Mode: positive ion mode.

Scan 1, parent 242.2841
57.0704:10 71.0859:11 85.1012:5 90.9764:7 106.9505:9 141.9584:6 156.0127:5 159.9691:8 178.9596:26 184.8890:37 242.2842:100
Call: The ion is C16H36N+. Elutes at 19.5 min.

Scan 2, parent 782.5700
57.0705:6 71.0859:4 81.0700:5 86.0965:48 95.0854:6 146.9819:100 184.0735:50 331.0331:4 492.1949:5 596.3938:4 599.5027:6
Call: Ion C42H82NNaO8P+, likely [M+Na]+ of C42H82NO8P; structure open. Class: Glycerophospholipids. Confidence 0.73. Elutes at 19.6 min.
Annotated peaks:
  57.0705 = C4H9+
  71.0859 = C5H11+
  81.0700 = C6H9+
  86.0965 = C5H12N+
  95.0854 = C7H11+
  146.9819 = C2H5NaO4P+

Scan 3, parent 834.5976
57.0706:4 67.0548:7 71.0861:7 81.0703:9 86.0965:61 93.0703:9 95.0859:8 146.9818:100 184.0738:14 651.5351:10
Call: Tentative composition C46H86NNaO8P+. Class: Glycerophospholipids. Confidence 0.63. Elutes at 19.7 min.
Annotated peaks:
  57.0706 = C4H9+
  67.0548 = C5H7+
  71.0861 = C5H11+
  81.0703 = C6H9+
  86.0965 = C5H12N+
  93.0703 = C7H9+
  95.0859 = C7H11+
  146.9818 = C2H5NaO4P+

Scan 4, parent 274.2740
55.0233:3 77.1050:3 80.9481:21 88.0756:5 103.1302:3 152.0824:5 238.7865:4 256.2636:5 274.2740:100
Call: The ion is C16H36NO2+. Elutes at 20.3 min.

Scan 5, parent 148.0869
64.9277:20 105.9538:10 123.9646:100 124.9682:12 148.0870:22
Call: The ion is C8H10N3+. This ion alone may not settle the call. Some main peaks are unassigned, so the spectrum may be mixed. Elutes at 20.4 min.

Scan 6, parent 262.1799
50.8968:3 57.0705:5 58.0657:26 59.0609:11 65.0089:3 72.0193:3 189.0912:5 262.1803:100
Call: The ion is C16H24NO2+. A better scan would help confirm this. Confidence 0.94. Elutes at 20.8 min.
Annotated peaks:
  57.0705 = C4H9+
  58.0657 = C3H8N+
  189.0912 = C12H13O2+ (C4H11N lost)
  262.1803 = C16H24NO2+ precursor

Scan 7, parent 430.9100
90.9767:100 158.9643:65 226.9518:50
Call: Likely inorganic or metal-containing ion. Confidence 0.80. Elutes at 20.9 min.

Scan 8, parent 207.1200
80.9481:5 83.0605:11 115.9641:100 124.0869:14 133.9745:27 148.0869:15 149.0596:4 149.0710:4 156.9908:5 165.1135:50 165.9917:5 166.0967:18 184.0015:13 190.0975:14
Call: By mass alone: 124.0869 C6H10N3+, 83.0605 C4H7N2+. Formula: undetermined. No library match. Elutes at 21.1 min.

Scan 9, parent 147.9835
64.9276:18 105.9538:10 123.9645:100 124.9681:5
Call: Likely inorganic or metal-containing ion. Confidence 0.80. Elutes at 21.3 min.

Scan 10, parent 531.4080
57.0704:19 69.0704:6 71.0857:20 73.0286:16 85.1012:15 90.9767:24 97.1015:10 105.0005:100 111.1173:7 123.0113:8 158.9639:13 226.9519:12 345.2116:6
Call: [M+H]+ of C30H58O5S; probably CCCCCCCCCCCCOC(=O)CCSCCC(=O)OCCCCCCC(O)CCCCC or a near isomer. Class: Carboxylic acids and derivatives. Confidence 0.84. Elutes at 21.4 min.
Annotated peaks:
  57.0704 = C4H9+
  69.0704 = C5H9+
  71.0857 = C5H11+
  73.0286 = C3H5O2+
  85.1012 = C6H13+
  97.1015 = C7H13+
  105.0005 = C3H5O2S+
  111.1173 = C8H15+
  123.0113 = C3H7O3S+
Possible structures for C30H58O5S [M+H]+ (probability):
  Didodecyl 3,3'-sulphinylbispropionate, CCCCCCCCCCCCOC(=O)CC[S+]([O-])CCC(=O)OCCCCCCCCCCCC: 0.30
  CCCCCCCCCCCCOC(=O)CCSCCC(=O)OCCCCCCC(O)CCCCC: 0.05
  CCCCCCCCCCCCOC(=O)CCSCC(O)C(=O)OCCCCCCCCCCCC: 0.04
  CC(C)CCCCCCCCCOC(=O)CC[S+]([O-])CCC(=O)OCCCCCCCCCC(C)C (in silico): 0.03
  CCCCCCCCCCCCOC(=O)CCSCCC(=O)OCCCCCCCCCCCCO (in silico): 0.03
  none of these: 0.55

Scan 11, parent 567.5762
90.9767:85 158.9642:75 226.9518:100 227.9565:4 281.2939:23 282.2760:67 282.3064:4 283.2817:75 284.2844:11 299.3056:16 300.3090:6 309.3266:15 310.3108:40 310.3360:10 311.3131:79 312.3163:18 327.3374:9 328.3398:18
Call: Tentative composition C36H73N2O2+. The selected precursor is its M+2 isotope peak. Elutes at 21.5 min.

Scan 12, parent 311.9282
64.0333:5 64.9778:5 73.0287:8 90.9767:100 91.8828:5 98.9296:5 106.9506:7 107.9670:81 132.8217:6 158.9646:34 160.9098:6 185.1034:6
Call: Likely inorganic or metal-containing ion. Confidence 0.80. Elutes at 21.7 min.

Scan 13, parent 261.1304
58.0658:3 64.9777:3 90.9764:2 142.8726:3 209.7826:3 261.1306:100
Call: Tentative composition C10H22NaO6+. This ion alone may not settle the call. Elutes at 21.7 min.

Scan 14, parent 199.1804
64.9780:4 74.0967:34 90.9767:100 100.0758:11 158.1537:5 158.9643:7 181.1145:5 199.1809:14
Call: Tentative composition C11H23N2O+. Some main peaks are unassigned, so the spectrum may be mixed. Elutes at 22.1 min.

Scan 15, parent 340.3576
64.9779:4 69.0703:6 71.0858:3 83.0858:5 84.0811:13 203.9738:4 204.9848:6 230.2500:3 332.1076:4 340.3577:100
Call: Tentative composition C22H46NO+. Confidence 0.72. Elutes at 22.2 min.
Annotated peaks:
  69.0703 = C5H9+
  71.0858 = C5H11+
  83.0858 = C6H11+
  84.0811 = C5H10N+
  340.3577 = C22H46NO+ precursor
Possible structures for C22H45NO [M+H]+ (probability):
  Docosanamide, CCCCCCCCCCCCCCCCCCCCCC(N)=O: 0.42
  none of these: 0.58

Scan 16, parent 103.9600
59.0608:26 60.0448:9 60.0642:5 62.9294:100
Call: Likely inorganic or metal-containing ion. Confidence 0.80. Elutes at 22.3 min.

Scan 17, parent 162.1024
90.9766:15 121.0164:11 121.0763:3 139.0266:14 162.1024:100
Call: Tentative composition C9H12N3+. This ion alone may not settle the call. Elutes at 22.6 min.

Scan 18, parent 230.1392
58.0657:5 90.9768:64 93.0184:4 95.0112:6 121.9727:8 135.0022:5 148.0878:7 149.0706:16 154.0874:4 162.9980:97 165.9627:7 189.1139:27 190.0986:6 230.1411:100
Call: Tentative composition C12H16N5+. The call may need more than this one scan. Elutes at 22.8 min.

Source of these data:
Mass spectrometer: Q-Exactive plus
Study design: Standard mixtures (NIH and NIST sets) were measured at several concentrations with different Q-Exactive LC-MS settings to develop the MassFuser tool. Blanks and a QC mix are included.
Run type: standard
Material: NIH standard mixture
Method: MS1 resolution 35K, TOP4
Dose: concentration level 2
Dataset: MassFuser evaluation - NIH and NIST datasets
